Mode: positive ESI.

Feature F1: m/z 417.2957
strong (>30%): 266.2481 [C17H32NO+] 237.2225 145.0597 [C5H9N2O3+] 116.0346 [C4H6NO3+] 106.0505 [C3H8NO3+]
medium (5-30%): 399.3217 267.2436 [C16H31N2O+] 238.2328 163.0686 156.0753 149.1300 131.0857 [C10H11+] 109.1008 [C8H13+] 95.0851 [C7H11+]
Annotation?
Ion formula probably C21H41N2O6+. RT = 6.3 min

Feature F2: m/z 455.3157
strong (>30%): 191.1414 123.0801 [C8H11O+] 111.0802 [C7H11O+]
medium (5-30%): 455.3118 [C29H43O4+ (precursor)] 437.3034 [C29H41O3+ loss of H2O] 391.2999 [C28H39O+ loss of CH2O2 + H2O] 199.1479 [C15H19+] 187.1473 [C14H19+] 185.1313 [C14H17+] 175.1485 [C13H19+] 173.1318 [C13H17+] 161.1316 [C12H17+] 159.1168 [C12H15+] 133.1000 [C10H13+]
What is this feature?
C29H43O4+; most likely C29H42O4 as [M+H]+. No structure assigned. RT = 6.3 min

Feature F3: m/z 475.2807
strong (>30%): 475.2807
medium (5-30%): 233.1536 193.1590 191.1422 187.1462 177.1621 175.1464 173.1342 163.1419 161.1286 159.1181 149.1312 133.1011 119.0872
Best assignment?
The ion is C29H40NaO4+. This ion alone may not settle the call. RT = 6.3 min

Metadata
Organism: Mus musculus
Mass spectrometer: impact
Sample: material: caecum tissue; method: C18 RP-UHPLC, Bruker Maxis Impact, positive ESI; health: healthy; extract: methanol-water (1:1)
Dataset: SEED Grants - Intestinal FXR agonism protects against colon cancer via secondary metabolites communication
